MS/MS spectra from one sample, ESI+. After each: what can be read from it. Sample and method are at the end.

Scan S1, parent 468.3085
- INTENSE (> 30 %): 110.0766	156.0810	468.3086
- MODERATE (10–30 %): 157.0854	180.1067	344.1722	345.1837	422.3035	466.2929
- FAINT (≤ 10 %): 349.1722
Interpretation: Tentative composition C24H42N3O6+. Elutes at 4.3 min.

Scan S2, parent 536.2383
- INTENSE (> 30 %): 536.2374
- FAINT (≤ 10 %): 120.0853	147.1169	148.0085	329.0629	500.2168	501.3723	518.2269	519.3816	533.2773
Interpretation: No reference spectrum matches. No formula scored well. Mass differences fit H2O to 518.2269, 2 H2O to 500.2168. Elutes at 4.3 min.

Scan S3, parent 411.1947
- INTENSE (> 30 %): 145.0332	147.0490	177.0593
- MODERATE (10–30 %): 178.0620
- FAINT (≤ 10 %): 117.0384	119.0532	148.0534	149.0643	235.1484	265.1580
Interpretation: [M+H]+ of C23H26N2O5, probably COc1cc(C=CC(=O)NCCCCNC(=O)C=Cc2ccc(O)cc2)ccc1O. Elutes at 4.3 min.
Annotated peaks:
- m/z 235.1484 C18H19+
Candidates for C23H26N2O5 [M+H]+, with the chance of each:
- COc1cc(C=CC(=O)NCCCCNC(=O)C=Cc2ccc(O)cc2)ccc1O: 72%
- Coumaroyl feruloylputrescine, COc1cc(C=CC(=O)N(CCCCN)C(=O)C=Cc2ccc(O)cc2)ccc1O: 4%
- other: 24%

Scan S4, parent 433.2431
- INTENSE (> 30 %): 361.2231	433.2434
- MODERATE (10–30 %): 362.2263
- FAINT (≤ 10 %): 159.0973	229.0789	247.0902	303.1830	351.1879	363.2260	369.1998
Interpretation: Likely formula C19H38O9 ([M+Na]+, ion C19H38NaO9+). Elutes at 4.3 min.
Candidates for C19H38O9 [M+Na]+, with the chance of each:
- CCCCOCCOCCOCCOCCOCCOCCOCCC(=O)O: 23%
- other: 77%

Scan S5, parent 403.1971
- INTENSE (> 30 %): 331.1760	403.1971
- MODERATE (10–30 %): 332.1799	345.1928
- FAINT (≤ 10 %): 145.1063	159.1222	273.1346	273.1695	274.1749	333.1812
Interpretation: Likely formula C17H32O9 ([M+Na]+, ion C17H32NaO9+). Elutes at 4.3 min.
Candidates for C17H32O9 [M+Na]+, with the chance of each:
- C=CCOCCOCCOCCOCCOCCOCCOCC(=O)O: 21%
- C=COCCOCCOCCOCCOCCOCCOCCC(=O)O: 13%
- C=CC(=O)OCCOCCOCCOCCOCCOCCOCCO: 4%
- other: 62%

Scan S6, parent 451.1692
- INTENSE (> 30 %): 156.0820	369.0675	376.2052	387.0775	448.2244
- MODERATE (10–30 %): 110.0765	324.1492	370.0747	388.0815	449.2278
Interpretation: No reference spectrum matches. No formula scored well. Small ions: 156.0820 C11H10N+. Elutes at 4.4 min.

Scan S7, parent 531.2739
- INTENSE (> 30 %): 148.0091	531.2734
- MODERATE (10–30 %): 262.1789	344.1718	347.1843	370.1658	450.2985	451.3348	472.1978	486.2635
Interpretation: Likely formula C23H44N2O8S ([M+Na]+, ion C23H44N2NaO8S+). A better scan would help confirm this. Elutes at 4.4 min.
Annotated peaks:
- m/z 531.2734 precursor
- m/z 472.1978 C20H35NNaO8S+ loss of C3H9N
- m/z 370.1658 C16H29NNaO5S+
- m/z 262.1789 C14H25NNaO2+
Candidates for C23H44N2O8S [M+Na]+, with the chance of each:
- C[N+](C)(C)CC(CC(=O)[O-])OC(=O)CCCCCCCCCCCCC(=O)NCCS(=O)(=O)O (in silico): 16%
- other: 84%

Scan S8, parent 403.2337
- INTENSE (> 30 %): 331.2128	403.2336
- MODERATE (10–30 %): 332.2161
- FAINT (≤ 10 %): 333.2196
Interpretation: Likely formula C18H36O8 ([M+Na]+, ion C18H36NaO8+). Elutes at 4.5 min.
Candidates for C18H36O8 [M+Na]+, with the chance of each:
- CC(O)COC(C)COC(C)COC(C)COC(C)COCCC(=O)O: 30%
- CCC(C)COCCOCCOCCOCCOCCOCCC(=O)O: 12%
- CC(O)COC(C)COC(C)COC(C)COC(C)COC(C)C(=O)O (in silico): 3%
- other: 55%

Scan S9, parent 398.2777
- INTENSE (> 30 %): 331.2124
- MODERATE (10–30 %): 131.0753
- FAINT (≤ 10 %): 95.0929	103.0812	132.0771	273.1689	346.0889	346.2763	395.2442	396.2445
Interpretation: Likely formula C18H36O8 ([M+NH4]+, ion C18H40NO8+). Another ion of the same compound would help confirm this. Elutes at 4.5 min.
Annotated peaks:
- m/z 331.2124 C17H31O6+ loss of CH9NO2

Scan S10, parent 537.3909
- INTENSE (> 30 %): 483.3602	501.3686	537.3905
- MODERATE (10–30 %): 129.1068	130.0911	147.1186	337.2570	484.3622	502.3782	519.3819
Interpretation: [M+H]+ of C30H52N2O6; best candidate, uncertain: Lys-CA, CC(CCC(=O)NC(CCCCN)C(=O)O)C1CCC2C3C(O)CC4CC(O)CCC4(C)C3CC(O)C12C. Elutes at 4.6 min.
Annotated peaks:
- m/z 537.3905 precursor
- m/z 519.3819 C30H51N2O5+ loss of H2O
- m/z 501.3686 C30H49N2O4+ loss of 2 H2O
- m/z 483.3602 C30H47N2O3+ loss of 3 H2O
- m/z 147.1186 C11H15+
Candidates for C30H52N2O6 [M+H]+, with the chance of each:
- Lys-CA, CC(CCC(=O)NC(CCCCN)C(=O)O)C1CCC2C3C(O)CC4CC(O)CCC4(C)C3CC(O)C12C: 54%
- other: 46%

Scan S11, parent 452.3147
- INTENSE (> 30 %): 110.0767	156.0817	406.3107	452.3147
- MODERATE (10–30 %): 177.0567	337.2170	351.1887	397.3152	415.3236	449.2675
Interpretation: Tentative composition C24H42N3O5+. A better scan would help confirm this. Elutes at 4.6 min.

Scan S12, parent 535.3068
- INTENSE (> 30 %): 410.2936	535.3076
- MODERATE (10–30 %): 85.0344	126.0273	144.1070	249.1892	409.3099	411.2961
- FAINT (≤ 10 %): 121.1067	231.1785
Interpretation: Tentative composition C25H47N2O8S+. Elutes at 4.6 min.
Annotated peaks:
- m/z 249.1892 C13H29O2S+
- m/z 231.1785 C13H27OS+
Candidates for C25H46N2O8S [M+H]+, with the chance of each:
- C[N+](C)(C)CC(CC(=O)[O-])OC(=O)CCCCCCCC=CCCCCCC(=O)NCCS(=O)(=O)O (in silico): 22%
- other: 78%

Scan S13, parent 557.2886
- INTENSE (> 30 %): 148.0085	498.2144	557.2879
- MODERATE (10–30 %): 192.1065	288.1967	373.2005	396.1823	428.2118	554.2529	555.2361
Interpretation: Likely formula C25H46N2O8S ([M+Na]+, ion C25H46N2NaO8S+). Another ion of the same compound would help confirm this. Elutes at 4.7 min.
Annotated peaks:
- m/z 557.2879 precursor
- m/z 498.2144 C22H37NNaO8S+ loss of C3H9N
- m/z 396.1823 C18H31NNaO5S+
- m/z 192.1065 C8H18NO2S+
- m/z 148.0085 C4H6NO3S+

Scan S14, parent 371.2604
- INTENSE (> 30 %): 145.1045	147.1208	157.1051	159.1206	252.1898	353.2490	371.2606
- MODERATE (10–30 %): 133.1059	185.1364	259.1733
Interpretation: Composition C24H35O3+; not identified further. Much of the strong signal is not assigned to this ion. Elutes at 4.7 min.

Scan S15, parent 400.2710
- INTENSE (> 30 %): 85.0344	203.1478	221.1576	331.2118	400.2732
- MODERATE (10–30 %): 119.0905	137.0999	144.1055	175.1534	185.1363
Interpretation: Composition C21H38NO6+; not identified further. Much of the strong signal is not assigned to this ion. Elutes at 4.7 min.

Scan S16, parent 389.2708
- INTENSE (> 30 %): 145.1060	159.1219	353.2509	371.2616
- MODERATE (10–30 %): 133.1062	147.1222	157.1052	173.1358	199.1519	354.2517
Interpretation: Composition C24H37O4+; not identified further. Much of the strong signal is not assigned to this ion. Elutes at 4.7 min.

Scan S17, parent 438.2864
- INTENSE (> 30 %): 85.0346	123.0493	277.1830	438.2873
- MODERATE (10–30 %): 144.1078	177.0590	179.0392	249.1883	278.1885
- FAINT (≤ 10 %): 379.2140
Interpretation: Tentative composition C24H40NO6+. A better scan would help confirm this. Elutes at 4.7 min.

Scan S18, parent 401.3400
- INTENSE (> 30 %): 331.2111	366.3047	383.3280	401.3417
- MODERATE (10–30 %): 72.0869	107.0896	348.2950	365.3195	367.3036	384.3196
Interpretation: Composition C22H45N2O4+; not identified further. A better scan would help confirm this. Much of the strong signal is not assigned to this ion. Elutes at 4.8 min.

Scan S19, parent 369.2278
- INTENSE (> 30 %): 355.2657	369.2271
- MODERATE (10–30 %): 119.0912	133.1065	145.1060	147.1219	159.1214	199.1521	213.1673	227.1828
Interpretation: Tentative composition C18H34NaO6+. Another ion of the same compound would help confirm this. Much of the strong signal is not assigned to this ion. Elutes at 4.8 min.

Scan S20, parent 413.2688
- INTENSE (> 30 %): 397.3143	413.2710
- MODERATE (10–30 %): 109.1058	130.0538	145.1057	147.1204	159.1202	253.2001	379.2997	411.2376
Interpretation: Tentative composition C24H38NaO4+. A better scan would help confirm this. Much of the strong signal is not assigned to this ion. Elutes at 4.8 min.

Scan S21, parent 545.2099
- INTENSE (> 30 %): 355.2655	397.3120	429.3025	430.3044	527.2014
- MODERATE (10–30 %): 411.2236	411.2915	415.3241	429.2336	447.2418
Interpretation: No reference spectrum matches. No formula scored well. Mass differences fit H2O to 527.2014. Elutes at 4.8 min.

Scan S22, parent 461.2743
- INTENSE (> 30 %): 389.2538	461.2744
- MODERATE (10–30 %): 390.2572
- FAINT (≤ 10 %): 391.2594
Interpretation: Likely formula C21H42O9 ([M+Na]+, ion C21H42NaO9+). Elutes at 4.8 min.
Candidates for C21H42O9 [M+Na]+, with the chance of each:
- CC(O)COC(C)COC(C)COC(C)COC(C)COC(C)COCCC(=O)O: 24%
- CC(O)COC(C)COC(C)COC(C)COC(C)COC(C)COC(C)C(=O)O (in silico): 11%
- other: 65%

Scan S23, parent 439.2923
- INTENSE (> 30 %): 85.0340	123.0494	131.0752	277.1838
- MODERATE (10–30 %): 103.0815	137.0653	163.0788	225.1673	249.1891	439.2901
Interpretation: Tentative composition C21H43O9+. Another ion of the same compound would help confirm this. Much of the strong signal is not assigned to this ion. Elutes at 4.8 min.

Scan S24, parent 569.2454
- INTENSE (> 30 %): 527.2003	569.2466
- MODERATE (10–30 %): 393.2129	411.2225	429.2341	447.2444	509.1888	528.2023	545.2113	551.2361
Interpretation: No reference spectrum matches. Candidate ion formulas, none certain: C29H37N4O6S+, score 0.10; C28H41O10S+, score 0.09. Mass differences fit H2O to 551.2361, C3H6 to 527.2003, C6H8O6 to 393.2129. Elutes at 4.9 min.

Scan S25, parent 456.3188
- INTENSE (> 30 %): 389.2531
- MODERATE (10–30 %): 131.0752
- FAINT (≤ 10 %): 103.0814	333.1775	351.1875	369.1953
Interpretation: Likely formula C21H42O9 ([M+NH4]+, ion C21H46NO9+). A better scan would help confirm this. Elutes at 4.9 min.

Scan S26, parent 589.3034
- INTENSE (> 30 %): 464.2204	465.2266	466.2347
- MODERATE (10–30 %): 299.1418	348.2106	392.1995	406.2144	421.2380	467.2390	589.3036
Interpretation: Likely formula C33H40N4O6 ([M+H]+, ion C33H41N4O6+). Elutes at 4.9 min.
Annotated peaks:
- m/z 589.3036 precursor
- m/z 466.2347 C26H32N3O5+
- m/z 465.2266 C28H33O6+
- m/z 464.2204 C26H30N3O5+
- m/z 406.2144 C24H28N3O3+
- m/z 392.1995 C23H26N3O3+
- m/z 348.2106 C22H26N3O+
- m/z 299.1418 C17H19N2O3+
Candidates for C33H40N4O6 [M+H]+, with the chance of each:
- CC=C1C(=CC2=NC(=Cc3[nH]c(CC4NC(=O)C(CC)=C4C)c(C)c3CCC(=O)O)C(CCC(=O)O)=C2C)NC(=O)C1C (in silico): 13%
- other: 87%

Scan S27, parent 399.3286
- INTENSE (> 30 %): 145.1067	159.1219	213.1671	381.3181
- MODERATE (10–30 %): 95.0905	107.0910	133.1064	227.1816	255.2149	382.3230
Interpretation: Composition C27H43O2+; not identified further. A better scan would help confirm this. Much of the strong signal is not assigned to this ion. Elutes at 5.0 min.

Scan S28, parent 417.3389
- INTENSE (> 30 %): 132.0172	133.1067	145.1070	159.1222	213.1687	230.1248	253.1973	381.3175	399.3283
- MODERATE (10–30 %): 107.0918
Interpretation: Composition C27H45O3+; not identified further. Much of the strong signal is not assigned to this ion. Elutes at 5.0 min.

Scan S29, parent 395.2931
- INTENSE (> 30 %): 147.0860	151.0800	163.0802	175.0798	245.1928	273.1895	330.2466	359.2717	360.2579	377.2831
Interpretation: Composition C22H39N2O4+; not identified further. A better scan would help confirm this. Much of the strong signal is not assigned to this ion. Elutes at 5.0 min.

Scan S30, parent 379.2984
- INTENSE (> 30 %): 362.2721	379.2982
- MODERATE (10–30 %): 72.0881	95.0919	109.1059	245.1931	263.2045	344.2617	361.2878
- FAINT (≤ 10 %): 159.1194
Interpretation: Tentative composition C22H39N2O3+. Elutes at 5.0 min.

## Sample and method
Species: Mus musculus
Instrument: impact
Preparation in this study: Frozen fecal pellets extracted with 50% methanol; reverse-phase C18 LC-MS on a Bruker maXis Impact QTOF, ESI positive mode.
Extract: 50% methanol
Method: LC-MS C18 positive ESI, maXis Impact
Health: Chagas disease (infected)
Material: feces
Treatment: Trypanosoma cruzi infection (CL+Luc)
Latitude and longitude as deposited: 32.84 N, 117.26 W
Infection phase: post
Time: day 21 post-infection
Repository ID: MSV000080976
